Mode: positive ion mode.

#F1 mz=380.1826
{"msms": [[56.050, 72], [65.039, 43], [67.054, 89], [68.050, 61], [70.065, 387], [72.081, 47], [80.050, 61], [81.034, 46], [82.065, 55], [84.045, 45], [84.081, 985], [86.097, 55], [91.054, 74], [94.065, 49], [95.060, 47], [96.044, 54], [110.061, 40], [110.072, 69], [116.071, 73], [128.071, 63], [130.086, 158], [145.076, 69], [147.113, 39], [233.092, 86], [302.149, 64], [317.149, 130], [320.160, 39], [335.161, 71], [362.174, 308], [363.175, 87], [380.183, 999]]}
Ion formula probably C18H26N3O6+. Observed at 800 s. Collision energy 53.
Peaks:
  56.050 C3H6N+
  65.039 C5H5+
  67.054 C5H7+
  68.050 C4H6N+
  70.065 C4H8N+
  72.081 C4H10N+
  80.050 C5H6N+
  81.034 C5H5O+
  82.065 C5H8N+
  84.045 C4H6NO+
  84.081 C5H10N+
  86.097 C5H12N+
  91.054 C7H7+
  94.065 C6H8N+
  95.060 C5H7N2+
  96.044 C5H6NO+
  110.061 C6H8NO+
  110.072 C5H8N3+
  116.071 C5H10NO2+
  128.071 C6H10NO2+
  130.086 C6H12NO2+
  145.076 C9H9N2+
  147.113 C6H15N2O2+
  233.092 C12H13N2O3+ loss of C6H13NO3
  317.149 C17H21N2O4+ loss of CH5NO2
  320.160 C16H22N3O4+ loss of C2H4O2
  335.161 C17H23N2O5+ loss of CH3NO
  380.183 C18H26N3O6+ precursor

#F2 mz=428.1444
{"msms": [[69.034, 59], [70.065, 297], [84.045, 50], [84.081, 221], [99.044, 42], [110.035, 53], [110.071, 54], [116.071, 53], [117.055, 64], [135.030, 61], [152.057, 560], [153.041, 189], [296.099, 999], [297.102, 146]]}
Fragments with one fitting formula: 135.030 C5H3N4O+, 117.055 C5H9O3+, 116.071 C5H10NO2+, 110.071 C5H8N3+, 110.035 C4H4N3O+, 84.081 C5H10N+, 70.065 C4H8N+, 69.034 C4H5O+. Often a marker: 84.081 (lysine or pipecolate immonium), 70.065 (proline immonium); isomers are possible. Formula: undetermined. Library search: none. Observed at 800 s. Collision energy 53.

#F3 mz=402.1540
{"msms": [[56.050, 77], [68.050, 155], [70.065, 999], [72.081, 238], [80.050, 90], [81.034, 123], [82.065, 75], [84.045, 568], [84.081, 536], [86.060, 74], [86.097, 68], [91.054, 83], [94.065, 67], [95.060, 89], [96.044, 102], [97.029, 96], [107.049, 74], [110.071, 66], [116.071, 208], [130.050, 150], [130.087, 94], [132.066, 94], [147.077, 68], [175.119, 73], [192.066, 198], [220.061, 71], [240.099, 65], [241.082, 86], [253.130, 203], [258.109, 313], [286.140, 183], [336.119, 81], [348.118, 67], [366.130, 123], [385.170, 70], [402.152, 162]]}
Fragments with one fitting formula: 147.077 C5H11N2O3+, 132.066 C5H10NO3+, 130.087 C6H12NO2+, 130.050 C5H8NO3+, 116.071 C5H10NO2+, 110.071 C5H8N3+, 107.049 C7H7O+, 97.029 C5H5O2+, 96.044 C5H6NO+, 95.060 C5H7N2+, 94.065 C6H8N+, 91.054 C7H7+, 86.097 C5H12N+, 86.060 C4H8NO+, 84.081 C5H10N+, 84.045 C4H6NO+, 82.065 C5H8N+, 81.034 C5H5O+, 80.050 C5H6N+, 72.081 C4H10N+, 70.065 C4H8N+, 68.050 C4H6N+, 56.050 C3H6N+. Often a marker: 84.081 (lysine or pipecolate immonium), 84.045 (glutamate or glutamine fragment), 70.065 (proline immonium); isomers are possible. Formula candidates: C15H25N5O6P+, score 0.19. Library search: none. Observed at 800 s. Collision energy 53.

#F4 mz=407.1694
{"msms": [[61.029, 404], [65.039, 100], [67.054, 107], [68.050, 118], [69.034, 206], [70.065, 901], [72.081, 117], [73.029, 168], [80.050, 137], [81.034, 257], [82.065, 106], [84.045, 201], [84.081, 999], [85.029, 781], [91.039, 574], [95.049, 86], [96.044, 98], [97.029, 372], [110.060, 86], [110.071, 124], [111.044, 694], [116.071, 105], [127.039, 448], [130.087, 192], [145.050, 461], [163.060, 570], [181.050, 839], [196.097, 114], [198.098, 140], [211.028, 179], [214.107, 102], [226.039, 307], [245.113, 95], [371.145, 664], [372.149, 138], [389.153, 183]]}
Fragments with one fitting formula: 163.060 C6H11O5+, 145.050 C6H9O4+, 130.087 C6H12NO2+, 127.039 C6H7O3+, 116.071 C5H10NO2+, 111.044 C6H7O2+, 110.071 C5H8N3+, 110.060 C6H8NO+, 97.029 C5H5O2+, 96.044 C5H6NO+, 95.049 C6H7O+, 91.039 C3H7O3+, 85.029 C4H5O2+, 84.081 C5H10N+, 84.045 C4H6NO+, 82.065 C5H8N+, 81.034 C5H5O+, 80.050 C5H6N+, 73.029 C3H5O2+, 72.081 C4H10N+, 70.065 C4H8N+, 69.034 C4H5O+, 68.050 C4H6N+, 67.054 C5H7+, 65.039 C5H5+, 61.029 C2H5O2+. Often a marker: 163.060 (hexose oxonium), 84.081 (lysine or pipecolate immonium), 84.045 (glutamate or glutamine fragment); isomers are possible. Formula candidates: C15H28N4O7P+, score 0.24. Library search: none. The spectrum may be mixed. Observed at 801 s. Collision energy 53.

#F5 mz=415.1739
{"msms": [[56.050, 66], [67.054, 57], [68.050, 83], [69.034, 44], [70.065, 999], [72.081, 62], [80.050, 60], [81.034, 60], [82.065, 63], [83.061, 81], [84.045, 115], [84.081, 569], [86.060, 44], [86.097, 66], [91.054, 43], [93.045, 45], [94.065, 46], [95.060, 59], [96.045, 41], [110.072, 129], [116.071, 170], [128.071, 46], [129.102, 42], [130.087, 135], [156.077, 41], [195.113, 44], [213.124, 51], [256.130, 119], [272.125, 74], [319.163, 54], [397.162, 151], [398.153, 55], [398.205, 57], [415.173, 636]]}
Fragments with one fitting formula: 130.087 C6H12NO2+, 116.071 C5H10NO2+, 110.072 C5H8N3+, 95.060 C5H7N2+, 86.097 C5H12N+, 84.081 C5H10N+, 84.045 C4H6NO+, 83.061 C4H7N2+, 82.065 C5H8N+, 81.034 C5H5O+, 80.050 C5H6N+, 72.081 C4H10N+, 70.065 C4H8N+, 68.050 C4H6N+, 67.054 C5H7+, 56.050 C3H6N+. Often a marker: 84.081 (lysine or pipecolate immonium), 70.065 (proline immonium); isomers are possible. Formula candidates: C19H23N6O5+, score 0.19. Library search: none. The spectrum may be mixed. Observed at 801 s. Collision energy 53.

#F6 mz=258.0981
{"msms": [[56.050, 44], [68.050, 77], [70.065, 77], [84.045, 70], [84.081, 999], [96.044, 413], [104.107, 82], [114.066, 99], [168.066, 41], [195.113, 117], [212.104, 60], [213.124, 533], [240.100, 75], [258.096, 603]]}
Ion formula probably C11H16NO6+. This ion alone may not settle the call. The spectrum may be mixed. Observed at 803 s. Collision energy 53.
Peaks:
  56.050 C3H6N+
  68.050 C4H6N+ loss of C7H10O6
  70.065 C4H8N+ loss of C7H8O6
  84.045 C4H6NO+ loss of C7H10O5
  84.081 C5H10N+ loss of C6H6O6
  96.044 C5H6NO+ loss of C6H10O5
  168.066 C8H10NO3+ loss of C3H6O3
  258.096 C11H16NO6+ precursor

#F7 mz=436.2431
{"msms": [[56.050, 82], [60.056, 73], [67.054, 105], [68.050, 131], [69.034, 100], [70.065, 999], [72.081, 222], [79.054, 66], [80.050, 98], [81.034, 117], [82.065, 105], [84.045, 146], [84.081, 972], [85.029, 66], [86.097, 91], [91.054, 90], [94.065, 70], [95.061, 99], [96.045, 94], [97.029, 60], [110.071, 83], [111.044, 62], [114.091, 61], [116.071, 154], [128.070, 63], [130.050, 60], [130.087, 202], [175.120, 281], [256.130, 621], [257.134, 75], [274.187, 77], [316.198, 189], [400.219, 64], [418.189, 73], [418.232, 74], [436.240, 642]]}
Fragments with one fitting formula: 130.087 C6H12NO2+, 130.050 C5H8NO3+, 128.070 C6H10NO2+, 116.071 C5H10NO2+, 114.091 C6H12NO+, 111.044 C6H7O2+, 110.071 C5H8N3+, 97.029 C5H5O2+, 96.045 C5H6NO+, 95.061 C5H7N2+, 94.065 C6H8N+, 91.054 C7H7+, 86.097 C5H12N+, 85.029 C4H5O2+, 84.081 C5H10N+, 84.045 C4H6NO+, 82.065 C5H8N+, 81.034 C5H5O+, 80.050 C5H6N+, 79.054 C6H7+, 72.081 C4H10N+, 70.065 C4H8N+, 69.034 C4H5O+, 68.050 C4H6N+, 67.054 C5H7+, 56.050 C3H6N+. Often a marker: 84.081 (lysine or pipecolate immonium), 70.065 (proline immonium); isomers are possible. Formula: undetermined. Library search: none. Observed at 804 s. Collision energy 53.

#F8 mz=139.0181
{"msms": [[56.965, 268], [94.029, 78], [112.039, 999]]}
Formula: undetermined. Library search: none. Observed at 805 s. Collision energy 53.

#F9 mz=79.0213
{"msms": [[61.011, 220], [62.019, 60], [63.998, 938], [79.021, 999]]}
Likely Dimethyl sulfoxide, C[S+](C)[O-] or a close isomer (C2H6OS, [M+H]+). Observed at 806 s. Collision energy 53.
Peaks:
  61.011 C2H5S+ loss of H2O
  79.021 C2H7OS+ precursor
Structure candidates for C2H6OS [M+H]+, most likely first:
  0.45 Dimethyl sulfoxide, C[S+](C)[O-]
  0.55 something else

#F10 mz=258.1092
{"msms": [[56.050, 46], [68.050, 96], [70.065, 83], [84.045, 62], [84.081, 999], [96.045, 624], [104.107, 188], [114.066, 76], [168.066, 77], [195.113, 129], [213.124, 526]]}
Fragments with one fitting formula: 168.066 C8H10NO3+, 114.066 C4H8N3O+, 104.107 C5H14NO+, 96.045 C5H6NO+, 84.081 C5H10N+, 84.045 C4H6NO+, 70.065 C4H8N+, 68.050 C4H6N+. Often a marker: 104.107 (choline), 84.081 (lysine or pipecolate immonium); isomers are possible. Formula: undetermined. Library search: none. The spectrum may be mixed. Observed at 806 s. Collision energy 53.

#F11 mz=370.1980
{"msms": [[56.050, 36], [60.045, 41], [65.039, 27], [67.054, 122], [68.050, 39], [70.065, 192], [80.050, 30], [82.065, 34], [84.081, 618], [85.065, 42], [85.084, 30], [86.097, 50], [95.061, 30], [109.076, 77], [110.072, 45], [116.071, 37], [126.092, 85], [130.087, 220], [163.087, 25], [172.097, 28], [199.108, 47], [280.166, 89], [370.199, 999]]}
Ion formula probably C17H28N3O6+. Observed at 807 s. Collision energy 53.
Peaks:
  56.050 C3H6N+
  60.045 C2H6NO+
  65.039 C5H5+
  67.054 C5H7+
  68.050 C4H6N+
  70.065 C4H8N+
  80.050 C5H6N+
  82.065 C5H8N+
  84.081 C5H10N+
  85.065 C5H9O+
  86.097 C5H12N+
  95.061 C5H7N2+
  109.076 C6H9N2+
  110.072 C5H8N3+
  116.071 C5H10NO2+
  126.092 C7H12NO+
  130.087 C6H12NO2+
  163.087 C9H11N2O+
  172.097 C8H14NO3+ loss of C9H14N2O3
  199.108 C9H15N2O3+ loss of C8H13NO3
  280.166 C14H22N3O3+ loss of C3H6O3
  370.199 C17H28N3O6+ precursor

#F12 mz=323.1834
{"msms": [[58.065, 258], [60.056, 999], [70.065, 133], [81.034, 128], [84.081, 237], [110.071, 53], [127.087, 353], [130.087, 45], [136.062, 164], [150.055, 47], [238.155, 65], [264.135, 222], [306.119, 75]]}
Ion formula probably C14H23N6O3+. Observed at 807 s. Collision energy 53.
Peaks:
  58.065 C3H8N+
  70.065 C4H8N+
  81.034 C5H5O+
  84.081 C5H10N+
  110.071 C5H8N3+
  127.087 C6H11N2O+ loss of C8H12N4O2
  130.087 C6H12NO2+ loss of C8H11N5O
  136.062 C5H6N5+ loss of C9H17NO3
  150.055 C8H8NO2+ loss of C6H15N5O
  238.155 C12H20N3O2+ loss of C2H3N3O
  264.135 C13H18N3O3+ loss of CH5N3

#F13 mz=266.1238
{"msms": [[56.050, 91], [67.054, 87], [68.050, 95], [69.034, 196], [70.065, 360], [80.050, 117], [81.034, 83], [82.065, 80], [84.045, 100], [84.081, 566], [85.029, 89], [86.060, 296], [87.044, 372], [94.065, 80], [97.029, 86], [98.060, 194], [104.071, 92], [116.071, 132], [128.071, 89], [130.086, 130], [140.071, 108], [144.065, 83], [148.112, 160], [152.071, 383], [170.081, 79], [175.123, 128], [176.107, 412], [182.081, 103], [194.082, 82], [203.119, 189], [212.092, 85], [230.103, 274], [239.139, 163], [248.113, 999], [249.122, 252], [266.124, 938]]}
Ion formula probably C10H20NO7+. This ion alone may not settle the call. Observed at 810 s. Collision energy 53.
Peaks:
  56.050 C3H6N+
  67.054 C5H7+ loss of C5H13NO7
  68.050 C4H6N+ loss of C6H14O7
  69.034 C4H5O+ loss of C6H15NO6
  70.065 C4H8N+ loss of C6H12O7
  80.050 C5H6N+ loss of C5H14O7
  81.034 C5H5O+ loss of C5H15NO6
  82.065 C5H8N+ loss of C5H12O7
  84.045 C4H6NO+ loss of C6H14O6
  84.081 C5H10N+ loss of C5H10O7
  85.029 C4H5O2+ loss of C6H15NO5
  86.060 C4H8NO+ loss of C6H12O6
  87.044 C4H7O2+ loss of C6H13NO5
  94.065 C6H8N+ loss of C4H12O7
  97.029 C5H5O2+ loss of C5H15NO5
  98.060 C5H8NO+ loss of C5H12O6
  104.071 C4H10NO2+ loss of C6H10O5
  116.071 C5H10NO2+ loss of C5H10O5
  128.071 C6H10NO2+ loss of C4H10O5
  130.086 C6H12NO2+ loss of C4H8O5
  140.071 C7H10NO2+ loss of C3H10O5
  144.065 C6H10NO3+ loss of C4H10O4
  152.071 C8H10NO2+ loss of C2H10O5
  170.081 C8H12NO3+ loss of C2H8O4
  182.081 C9H12NO3+ loss of CH8O4
  194.082 C10H12NO3+ loss of H8O4
  212.092 C10H14NO4+ loss of 3 H2O
  230.103 C10H16NO5+ loss of 2 H2O
  248.113 C10H18NO6+ loss of H2O
  266.124 C10H20NO7+ precursor

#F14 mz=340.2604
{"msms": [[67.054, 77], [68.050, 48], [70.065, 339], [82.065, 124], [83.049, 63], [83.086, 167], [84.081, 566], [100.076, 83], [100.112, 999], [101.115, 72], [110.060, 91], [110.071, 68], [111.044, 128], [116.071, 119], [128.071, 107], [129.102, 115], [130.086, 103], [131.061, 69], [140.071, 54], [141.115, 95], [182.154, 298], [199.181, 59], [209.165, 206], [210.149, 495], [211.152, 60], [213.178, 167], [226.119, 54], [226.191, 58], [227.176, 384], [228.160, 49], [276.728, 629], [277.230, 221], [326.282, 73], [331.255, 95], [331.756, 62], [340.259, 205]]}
Fragments with one fitting formula: 140.071 C7H10NO2+, 131.061 C8H7N2+, 130.086 C6H12NO2+, 129.102 C6H13N2O+, 128.071 C6H10NO2+, 116.071 C5H10NO2+, 111.044 C6H7O2+, 110.071 C5H8N3+, 110.060 C6H8NO+, 100.112 C6H14N+, 100.076 C5H10NO+, 84.081 C5H10N+, 83.086 C6H11+, 83.049 C5H7O+, 82.065 C5H8N+, 70.065 C4H8N+, 67.054 C5H7+. Often a marker: 84.081 (lysine or pipecolate immonium), 70.065 (proline immonium); isomers are possible. Formula: undetermined. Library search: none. Observed at 810 s. Collision energy 53.

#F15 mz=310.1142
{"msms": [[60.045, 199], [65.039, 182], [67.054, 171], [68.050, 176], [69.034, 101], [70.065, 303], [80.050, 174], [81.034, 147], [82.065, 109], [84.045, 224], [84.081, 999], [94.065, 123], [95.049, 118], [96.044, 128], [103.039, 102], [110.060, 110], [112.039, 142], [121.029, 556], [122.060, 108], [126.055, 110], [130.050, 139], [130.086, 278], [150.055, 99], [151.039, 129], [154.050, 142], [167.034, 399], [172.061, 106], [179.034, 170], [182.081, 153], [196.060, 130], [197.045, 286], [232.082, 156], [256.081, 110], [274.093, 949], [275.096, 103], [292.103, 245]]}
Tentatively N-acetylneuraminate, CC(=O)NC1C(O)CC(O)(C(=O)O)OC1C(O)C(O)CO (C11H19NO9, [M+H]+). Likely class: Organooxygen compounds. Observed at 810 s. Collision energy 53.
Peaks:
  60.045 C2H6NO+
  65.039 C5H5+
  67.054 C5H7+
  68.050 C4H6N+
  69.034 C4H5O+
  70.065 C4H8N+
  80.050 C5H6N+
  81.034 C5H5O+
  82.065 C5H8N+
  84.045 C4H6NO+
  84.081 C5H10N+
  94.065 C6H8N+
  95.049 C6H7O+
  96.044 C5H6NO+
  103.039 C4H7O3+
  110.060 C6H8NO+
  112.039 C5H6NO2+ loss of C6H14O7
  121.029 C7H5O2+ loss of C4H15NO7
  122.060 C7H8NO+ loss of C4H12O8
  126.055 C6H8NO2+ loss of C5H12O7
  130.050 C5H8NO3+ loss of C6H12O6
  130.086 C6H12NO2+ loss of C5H8O7
  150.055 C8H8NO2+ loss of C3H12O7
  151.039 C8H7O3+ loss of C3H13NO6
  154.050 C7H8NO3+ loss of C4H12O6
  167.034 C8H7O4+ loss of C3H13NO5
  172.061 C7H10NO4+ loss of C4H10O5
  179.034 C9H7O4+ loss of C2H13NO5
  182.081 C9H12NO3+ loss of C2H8O6
  196.060 C9H10NO4+ loss of C2H10O5
  197.045 C9H9O5+ loss of C2H11NO4
  232.082 C9H14NO6+ loss of C2H6O3
  256.081 C11H14NO6+ loss of 3 H2O
  274.093 C11H16NO7+ loss of 2 H2O
  292.103 C11H18NO8+ loss of H2O
Structure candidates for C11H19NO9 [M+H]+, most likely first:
  0.66 N-acetylneuraminate, CC(=O)NC1C(O)CC(O)(C(=O)O)OC1C(O)C(O)CO
  0.06 Aceneuramic acid, CC(=O)NC(C(O)CC(=O)C(=O)O)C(O)C(O)C(O)CO
  0.28 something else

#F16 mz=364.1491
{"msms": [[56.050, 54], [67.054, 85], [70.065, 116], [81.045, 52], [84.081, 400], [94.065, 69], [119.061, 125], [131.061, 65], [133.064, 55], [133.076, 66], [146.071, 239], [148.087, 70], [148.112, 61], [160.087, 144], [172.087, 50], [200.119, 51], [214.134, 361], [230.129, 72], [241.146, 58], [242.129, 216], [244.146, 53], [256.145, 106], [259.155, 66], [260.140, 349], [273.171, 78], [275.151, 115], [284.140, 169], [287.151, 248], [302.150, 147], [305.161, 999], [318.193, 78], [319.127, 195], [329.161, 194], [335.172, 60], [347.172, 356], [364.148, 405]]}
Fragments with one fitting formula: 160.087 C9H10N3+, 148.112 C10H14N+, 148.087 C8H10N3+, 146.071 C8H8N3+, 133.076 C8H9N2+, 131.061 C8H7N2+, 119.061 C7H7N2+, 94.065 C6H8N+, 84.081 C5H10N+, 81.045 C4H5N2+, 70.065 C4H8N+, 67.054 C5H7+, 56.050 C3H6N+. Often a marker: 84.081 (lysine or pipecolate immonium); isomers are possible. Formula: undetermined. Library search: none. The spectrum may be mixed. Observed at 810 s. Collision energy 53.

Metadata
Organism listed for the study: Mus musculus
Instrument: Thermo Q Exactive Orbitrap
Study design: Germ-free NOD mice were colonized with stool microbiota from human trial participants who did or did not respond to short-chain fatty acid biotherapy. Stool metabolomes of the pups were compared between mice receiving responder and non-responder microbiota.
Run details: material: Feces; chromatography: HILIC; Merck SeQuant ZIC-pHILIC (150 x 2.1mm,5um)
Study: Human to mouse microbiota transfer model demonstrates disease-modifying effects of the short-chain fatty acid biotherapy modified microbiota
